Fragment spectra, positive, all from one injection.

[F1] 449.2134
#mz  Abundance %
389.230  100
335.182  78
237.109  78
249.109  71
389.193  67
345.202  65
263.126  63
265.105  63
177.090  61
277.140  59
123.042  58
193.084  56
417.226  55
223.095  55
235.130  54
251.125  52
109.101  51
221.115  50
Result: Tentative composition C22H34NaO8+. Elutes at 505 s.
Fragment ions: 109.101 C8H13+; 123.042 C5H8NaO2+; 177.090 C11H13O2+; 221.115 C13H17O3+; 223.095 C12H15O4+; 235.130 C12H20NaO3+; 237.109 C11H18NaO4+; 249.109 C12H18NaO4+; 251.125 C12H20NaO4+; 263.126 C15H19O4+; 277.140 C14H22NaO4+; 345.202 C19H30NaO4+; 389.193 C20H30NaO6+

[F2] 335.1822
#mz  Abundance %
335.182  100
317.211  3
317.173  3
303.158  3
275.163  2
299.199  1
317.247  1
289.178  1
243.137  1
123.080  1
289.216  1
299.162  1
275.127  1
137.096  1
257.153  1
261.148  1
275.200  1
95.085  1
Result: The ion is C17H28NaO5+. This ion alone may not settle the call. Elutes at 498 s.
Fragment ions: 95.085 C7H11+; 123.080 C8H11O+; 137.096 C9H13O+; 243.137 C16H19O2+; 257.153 C17H21O2+; 261.148 C16H21O3+; 275.163 C17H23O3+; 335.182 precursor

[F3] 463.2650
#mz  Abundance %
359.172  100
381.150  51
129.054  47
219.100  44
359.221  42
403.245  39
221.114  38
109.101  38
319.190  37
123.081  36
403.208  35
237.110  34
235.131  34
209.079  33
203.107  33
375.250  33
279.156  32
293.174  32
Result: By mass alone: 129.054 C6H9O3+, 123.081 C8H11O+, 109.101 C8H13+. No formula scored well. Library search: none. Elutes at 517 s.

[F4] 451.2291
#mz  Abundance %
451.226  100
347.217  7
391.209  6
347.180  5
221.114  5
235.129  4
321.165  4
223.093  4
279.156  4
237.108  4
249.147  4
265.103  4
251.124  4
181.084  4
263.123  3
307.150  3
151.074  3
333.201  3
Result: Tentative composition C22H36NaO8+. Elutes at 515 s.
Fragment ions: 221.114 C11H18NaO3+; 223.093 C10H16NaO4+; 235.129 C12H20NaO3+; 237.108 C11H18NaO4+; 249.147 C15H21O3+; 251.124 C12H20NaO4+; 265.103 C12H18NaO5+; 279.156 C14H24NaO4+; 307.150 C15H24NaO5+; 321.165 C16H26NaO5+; 333.201 C18H30NaO4+; 347.180 C18H28NaO5+; 347.217 C19H32NaO4+; 451.226 precursor

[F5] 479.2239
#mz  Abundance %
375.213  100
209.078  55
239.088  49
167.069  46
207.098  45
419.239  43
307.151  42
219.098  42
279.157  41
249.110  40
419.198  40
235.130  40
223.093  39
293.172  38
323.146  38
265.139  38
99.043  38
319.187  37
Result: Tentative composition C23H36NaO9+. Elutes at 505 s.
Fragment ions: 99.043 C5H7O2+; 167.069 C9H11O3+; 207.098 C10H16NaO3+; 209.078 C9H14NaO4+; 219.098 C11H16NaO3+; 223.093 C10H16NaO4+; 235.130 C12H20NaO3+; 239.088 C10H16NaO5+; 249.110 C14H17O4+; 265.139 C13H22NaO4+; 279.157 C16H23O4+; 293.172 C15H26NaO4+; 307.151 C15H24NaO5+; 319.187 C17H28NaO4+; 375.213 C20H32NaO5+

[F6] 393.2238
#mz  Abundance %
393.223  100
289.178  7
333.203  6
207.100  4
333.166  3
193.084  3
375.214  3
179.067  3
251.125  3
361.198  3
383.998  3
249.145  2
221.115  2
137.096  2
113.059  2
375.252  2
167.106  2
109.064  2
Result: Tentative composition C20H34NaO6+. Elutes at 503 s.
Fragment ions: 109.064 C7H9O+; 113.059 C6H9O2+; 137.096 C9H13O+; 167.106 C10H15O2+; 179.067 C8H12NaO3+; 193.084 C11H13O3+; 207.100 C12H15O3+; 249.145 C13H22NaO3+; 251.125 C12H20NaO4+; 333.166 C17H26NaO5+; 333.203 C18H30NaO4+; 361.198 C19H30NaO5+; 375.214 C20H32NaO5+; 393.223 precursor

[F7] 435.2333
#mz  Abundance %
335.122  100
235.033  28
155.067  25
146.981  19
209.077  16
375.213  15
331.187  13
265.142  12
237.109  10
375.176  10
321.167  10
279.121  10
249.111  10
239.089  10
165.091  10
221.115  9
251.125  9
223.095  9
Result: No formula scored well. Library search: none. Elutes at 500 s.

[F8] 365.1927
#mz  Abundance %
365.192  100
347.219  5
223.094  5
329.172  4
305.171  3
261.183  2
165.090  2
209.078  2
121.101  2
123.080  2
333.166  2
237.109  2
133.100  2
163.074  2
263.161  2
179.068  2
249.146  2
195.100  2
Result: Tentative composition C18H30NaO6+. Elutes at 515 s.
Fragment ions: 121.101 C9H13+; 123.080 C8H11O+; 133.100 C10H13+; 163.074 C10H11O2+; 165.090 C10H13O2+; 195.100 C11H15O3+; 209.078 C9H14NaO4+; 223.094 C10H16NaO4+; 237.109 C11H18NaO4+; 249.146 C13H22NaO3+; 263.161 C14H24NaO3+; 305.171 C16H26NaO4+; 333.166 C17H26NaO5+; 365.192 precursor

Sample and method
Source given for the study: environmental samples
MS platform: LTQ Orbitrap Elite
Material: sea spray aerosol on filter
Project: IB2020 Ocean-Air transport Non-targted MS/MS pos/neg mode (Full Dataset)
